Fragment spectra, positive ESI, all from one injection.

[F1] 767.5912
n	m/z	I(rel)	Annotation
1	181.125	6
2	247.174	7
3	339.271	12
4	357.280	100	C24H37O2+
5	358.283	29
6	359.282	6
7	489.238	4
8	637.368	10
What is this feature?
Tentative composition C48H79O7+. This scan alone may not settle the call. Confidence 0.68. Eluted at 537 s.
Chance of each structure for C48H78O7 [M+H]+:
  CC(CCC(=O)OC1CCC2(C)C(C1)CC(O)C1C2CCC2(C)C(C(C)CCC(=O)O)CCC12)C1CCC2C3C(O)CC4CC(O)CCC4(C)C3CCC12C 0.07
  CC(CCC(=O)OC1CCC2(C)C(CCC3C2CC(O)C2(C)C(C(C)CCC(=O)O)CCC32)C1)C1CCC2C3CCC4CC(O)CCC4(C)C3CC(O)C12C 0.05
  not listed 0.88

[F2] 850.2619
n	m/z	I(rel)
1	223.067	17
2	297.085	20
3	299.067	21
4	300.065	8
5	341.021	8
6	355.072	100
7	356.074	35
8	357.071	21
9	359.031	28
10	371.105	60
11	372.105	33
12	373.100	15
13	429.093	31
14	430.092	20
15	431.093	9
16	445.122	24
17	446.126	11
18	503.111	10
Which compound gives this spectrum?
Likely siloxane background ion. Confidence 0.95. Eluted at 624 s.

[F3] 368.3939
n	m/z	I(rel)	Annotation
1	57.034	43	C3H5O+
2	86.100	28
3	88.075	60	C4H10NO+
4	102.092	100	C5H12NO+
5	107.088	31
6	109.064	33
7	110.106	44
8	114.094	36
9	116.106	76	C6H14NO+
10	123.079	36
11	135.116	32	C10H15+
12	156.991	28
13	223.100	32
14	237.111	29
Identity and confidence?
Likely formula C24H49NO ([M+H]+, ion C24H50NO+). This scan alone may not settle the call. Confidence 0.87. Eluted at 624 s.
Chance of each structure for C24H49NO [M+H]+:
  tetracosanamide, CCCCCCCCCCCCCCCCCCCCCCCC(N)=O 0.33
  4-icosylmorpholine, CCCCCCCCCCCCCCCCCCCCN1CCOCC1 0.03
  not listed 0.64

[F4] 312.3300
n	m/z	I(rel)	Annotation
1	69.069	7	C5H9+
2	88.076	33	C4H10NO+
3	93.069	7	C7H9+
4	97.101	11	C7H13+
5	102.091	13	C5H12NO+
6	116.105	7	C6H14NO+ (C14H28 lost)
7	128.107	6	C7H14NO+ (C13H28 lost)
8	130.125	10
9	135.118	9
10	158.158	9
11	229.238	5
12	312.328	100	C20H42NO+ (precursor)
Which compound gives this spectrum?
Likely formula C20H41NO ([M+H]+, ion C20H42NO+). Confidence 0.74. Eluted at 549 s.
Chance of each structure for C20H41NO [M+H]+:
  Icosanamide, CCCCCCCCCCCCCCCCCCCC(N)=O 0.13
  not listed 0.87

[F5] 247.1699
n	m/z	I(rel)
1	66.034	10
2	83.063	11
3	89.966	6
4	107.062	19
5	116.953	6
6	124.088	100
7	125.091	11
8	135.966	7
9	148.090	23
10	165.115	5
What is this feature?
Tentative composition C12H19N6+. Eluted at 660 s.

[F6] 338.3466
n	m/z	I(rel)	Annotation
1	69.071	68	C5H9+
2	79.055	23	C6H7+
3	81.070	54	C6H9+
4	83.086	100	C6H11+
5	85.102	26	C6H13+
6	86.062	29
7	93.071	61	C7H9+
8	95.086	47	C7H11+
9	97.065	46	C6H9O+
10	97.102	73	C7H13+
11	100.077	37	C5H10NO+
12	107.085	69	C8H11+
13	109.101	32	C8H13+
14	111.082	49	C7H11O+
15	114.092	30	C6H12NO+
16	121.102	52	C9H13+
17	135.117	44	C10H15+
18	296.334	28
Annotation?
Likely formula C22H43NO ([M+H]+, ion C22H44NO+). Confidence 0.93. Eluted at 612 s.

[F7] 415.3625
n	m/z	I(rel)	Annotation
1	123.080	19	C8H11O+
2	138.103	3
3	151.076	100	C9H11O2+
4	152.076	6
5	187.111	4	C13H15O+
6	191.109	17
7	205.123	6	C13H17O2+
8	413.301	4
Identity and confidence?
Tentative composition C28H47O2+. Confidence 0.87. Eluted at 517 s.
Chance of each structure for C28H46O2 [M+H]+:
  CC(C)=CCCC(C)CCCC(C)CCCC1(C)CCc2cc(O)c(C)c(C)c2O1 0.28
  CC(C)=CCCC(C)CCCC(C)CCCC1(C)CCc2c(C)c(O)cc(C)c2O1 0.13
  not listed 0.59

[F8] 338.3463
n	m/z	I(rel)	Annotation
1	69.071	76	C5H9+
2	71.087	43	C5H11+
3	81.070	44	C6H9+
4	83.086	100	C6H11+
5	86.060	32	C4H8NO+
6	93.070	45	C7H9+
7	95.086	71	C7H11+
8	97.064	48	C6H9O+
9	97.101	60	C7H13+
10	100.075	46	C5H10NO+
11	107.086	34	C8H11+
12	109.101	33	C8H13+
13	111.080	34	C7H11O+
14	121.101	60	C9H13+
15	125.097	47	C8H13O+
16	128.109	43
17	135.117	62	C10H15+
18	296.332	23	C20H42N+ (C2H2O lost)
Annotation?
Likely formula C22H43NO ([M+H]+, ion C22H44NO+). This scan alone may not settle the call. Confidence 0.74. Eluted at 550 s.

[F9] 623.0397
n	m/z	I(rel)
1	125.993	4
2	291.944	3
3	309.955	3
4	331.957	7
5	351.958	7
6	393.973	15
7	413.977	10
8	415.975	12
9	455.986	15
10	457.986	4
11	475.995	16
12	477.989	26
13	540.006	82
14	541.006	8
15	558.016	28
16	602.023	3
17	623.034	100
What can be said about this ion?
Likely inorganic or metal-containing ion. This scan alone may not settle the call. Confidence 0.75. Eluted at 555 s.

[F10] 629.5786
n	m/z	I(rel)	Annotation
1	83.090	5
2	97.065	6	C6H9O+
3	121.102	8	C9H13+
4	135.119	5
5	149.131	14	C11H17+
6	163.146	9	C12H19+
7	167.143	8	C11H19O+
8	177.164	8	C13H21+
9	181.158	4	C12H21O+
10	199.172	5
11	247.243	42	C18H31+
12	248.250	12
13	265.254	53	C18H33O+
14	266.259	15
15	297.280	100	C19H37O2+
16	298.282	19
17	337.210	10
18	596.415	5
Best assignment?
The ion is C38H77O6+. This scan alone may not settle the call. Confidence 0.95. Eluted at 488 s.

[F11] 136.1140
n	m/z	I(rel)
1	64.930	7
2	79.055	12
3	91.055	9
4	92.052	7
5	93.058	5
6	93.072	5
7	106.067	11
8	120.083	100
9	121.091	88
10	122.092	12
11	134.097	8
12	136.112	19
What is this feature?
Tentative composition C9H14N+. This scan alone may not settle the call. Much of the strong signal is not assigned to this ion. Eluted at 727 s.

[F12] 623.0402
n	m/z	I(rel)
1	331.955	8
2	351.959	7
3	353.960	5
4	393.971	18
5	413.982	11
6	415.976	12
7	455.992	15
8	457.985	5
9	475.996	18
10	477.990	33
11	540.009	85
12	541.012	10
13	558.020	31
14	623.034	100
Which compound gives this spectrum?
Likely inorganic or metal-containing ion. This scan alone may not settle the call. Confidence 0.76. Eluted at 617 s.

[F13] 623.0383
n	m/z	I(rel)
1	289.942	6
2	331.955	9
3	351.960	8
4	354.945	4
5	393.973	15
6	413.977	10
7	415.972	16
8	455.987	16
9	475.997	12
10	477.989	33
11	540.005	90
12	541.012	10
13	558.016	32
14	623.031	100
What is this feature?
Likely inorganic or metal-containing ion. This scan alone may not settle the call. Confidence 0.77. Eluted at 522 s.

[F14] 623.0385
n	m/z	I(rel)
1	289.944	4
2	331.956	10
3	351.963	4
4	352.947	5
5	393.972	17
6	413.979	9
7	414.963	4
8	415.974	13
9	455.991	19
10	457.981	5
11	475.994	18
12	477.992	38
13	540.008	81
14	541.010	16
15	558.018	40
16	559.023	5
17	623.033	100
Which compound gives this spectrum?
Likely inorganic or metal-containing ion. This scan alone may not settle the call. Confidence 0.78. Eluted at 586 s.

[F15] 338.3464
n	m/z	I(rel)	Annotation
1	69.071	88	C5H9+
2	79.056	20	C6H7+
3	81.070	50	C6H9+
4	83.085	100	C6H11+
5	86.061	20	C4H8NO+
6	93.071	43	C7H9+
7	95.086	66	C7H11+
8	97.065	53	C6H9O+
9	97.102	65	C7H13+
10	100.076	53	C5H10NO+
11	107.086	46	C8H11+
12	109.102	39	C8H13+
13	111.081	24	C7H11O+
14	121.101	38	C9H13+
15	125.097	23	C8H13O+
16	128.108	22	C7H14NO+
17	135.117	55	C10H15+
18	149.133	25	C11H17+ (C11H27NO lost)
Best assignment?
Tentative composition C22H44NO+. This scan alone may not settle the call. Confidence 0.73. Eluted at 581 s.

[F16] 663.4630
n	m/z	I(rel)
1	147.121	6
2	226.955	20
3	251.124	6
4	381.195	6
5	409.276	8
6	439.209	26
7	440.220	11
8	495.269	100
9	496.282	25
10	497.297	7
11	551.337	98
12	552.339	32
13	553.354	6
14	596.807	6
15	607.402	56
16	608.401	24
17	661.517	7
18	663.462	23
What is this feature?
Tentative composition C42H64O4P+. This scan alone may not settle the call. Eluted at 673 s.

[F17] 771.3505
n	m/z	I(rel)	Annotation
1	151.000	29
2	215.019	10	C8H7O7+
3	257.028	12
4	306.280	9
5	341.306	7	C21H41O3+
6	347.291	20
7	348.297	7
8	437.294	7
9	459.273	34
10	477.282	29
11	478.292	9
12	519.291	23
13	520.295	7
14	537.304	54
15	538.305	11
16	579.315	40
17	580.314	27
18	771.343	100	C35H56NaO17+ (precursor)
Annotation?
Tentative composition C35H56NaO17+. Confidence 0.69. Eluted at 484 s.

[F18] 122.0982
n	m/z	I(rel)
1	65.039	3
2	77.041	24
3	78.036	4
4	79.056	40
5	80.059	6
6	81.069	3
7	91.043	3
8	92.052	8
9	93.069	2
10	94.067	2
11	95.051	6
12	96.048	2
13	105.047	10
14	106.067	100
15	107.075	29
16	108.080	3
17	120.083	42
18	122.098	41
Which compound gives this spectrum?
The ion is C8H12N+. Much of the strong signal is not assigned to this ion. Eluted at 727 s.

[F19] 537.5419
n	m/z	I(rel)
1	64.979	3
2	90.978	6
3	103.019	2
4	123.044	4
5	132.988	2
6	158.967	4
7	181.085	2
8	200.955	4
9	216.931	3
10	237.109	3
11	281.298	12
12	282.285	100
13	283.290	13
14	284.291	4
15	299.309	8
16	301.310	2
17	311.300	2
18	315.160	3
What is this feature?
Tentative composition C34H69N2O2+. Much of the strong signal is not assigned to this ion. Eluted at 686 s.

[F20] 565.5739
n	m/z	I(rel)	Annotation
1	184.891	6
2	281.297	23	C18H37N2+
3	282.281	80	C18H36NO+
4	283.288	11
5	299.305	12	C18H39N2O+
6	309.331	21
7	310.312	100	C20H40NO+
8	311.315	19
9	312.317	7
10	327.337	24	C20H43N2O+
11	563.430	8
Identity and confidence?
[M+H]+ of C36H72N2O2; probably N-[2-(hexadecanoylamino)ethyl]octadecanamide, CCCCCCCCCCCCCCCCCC(=O)NCCNC(=O)CCCCCCCCCCCCCCC or a near isomer. Class: Fatty Acyls. Confidence 0.73. Eluted at 579 s.
Chance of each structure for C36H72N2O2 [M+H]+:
  N-[2-(hexadecanoylamino)ethyl]octadecanamide, CCCCCCCCCCCCCCCCCC(=O)NCCNC(=O)CCCCCCCCCCCCCCC 0.73
  not listed 0.27

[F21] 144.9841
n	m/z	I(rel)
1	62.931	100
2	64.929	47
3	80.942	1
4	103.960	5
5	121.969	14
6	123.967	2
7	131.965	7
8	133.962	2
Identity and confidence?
Likely inorganic or metal-containing ion. Confidence 0.80. Eluted at 727 s.

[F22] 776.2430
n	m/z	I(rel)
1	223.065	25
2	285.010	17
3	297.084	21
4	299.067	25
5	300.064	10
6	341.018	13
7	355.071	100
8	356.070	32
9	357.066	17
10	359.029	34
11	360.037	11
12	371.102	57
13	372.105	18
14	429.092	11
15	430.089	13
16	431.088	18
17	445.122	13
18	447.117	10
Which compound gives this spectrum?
Likely siloxane background ion. Confidence 0.95. Eluted at 597 s.

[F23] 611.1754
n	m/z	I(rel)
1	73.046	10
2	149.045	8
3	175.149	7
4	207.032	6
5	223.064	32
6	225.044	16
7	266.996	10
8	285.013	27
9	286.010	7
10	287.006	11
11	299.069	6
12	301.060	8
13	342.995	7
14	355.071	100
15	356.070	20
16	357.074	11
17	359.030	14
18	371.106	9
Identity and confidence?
Likely siloxane background ion. Confidence 0.95. Eluted at 541 s.

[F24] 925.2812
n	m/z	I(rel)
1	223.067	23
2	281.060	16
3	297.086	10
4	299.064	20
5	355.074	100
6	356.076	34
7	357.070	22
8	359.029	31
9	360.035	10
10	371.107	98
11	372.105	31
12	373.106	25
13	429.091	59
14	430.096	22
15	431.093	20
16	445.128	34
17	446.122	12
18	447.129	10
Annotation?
Likely siloxane background ion. This scan alone may not settle the call. Confidence 0.93. Eluted at 652 s.

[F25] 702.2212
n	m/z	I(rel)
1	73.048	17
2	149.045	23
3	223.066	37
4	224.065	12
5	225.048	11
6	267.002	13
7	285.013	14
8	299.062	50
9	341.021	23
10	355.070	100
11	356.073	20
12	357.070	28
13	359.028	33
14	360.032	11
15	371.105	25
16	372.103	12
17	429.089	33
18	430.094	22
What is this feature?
Likely siloxane background ion. Confidence 0.95. Eluted at 570 s.

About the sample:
Organism or sample type: Homo sapiens
Instrument: maXis
Study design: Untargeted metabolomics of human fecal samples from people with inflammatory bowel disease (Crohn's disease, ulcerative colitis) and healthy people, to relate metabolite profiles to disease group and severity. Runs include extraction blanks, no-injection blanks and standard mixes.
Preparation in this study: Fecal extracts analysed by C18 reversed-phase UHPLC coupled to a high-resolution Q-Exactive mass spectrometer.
Clinical group: ulcerative colitis
Material: feces
Dataset: IBD Severity Part 2 Human Samples
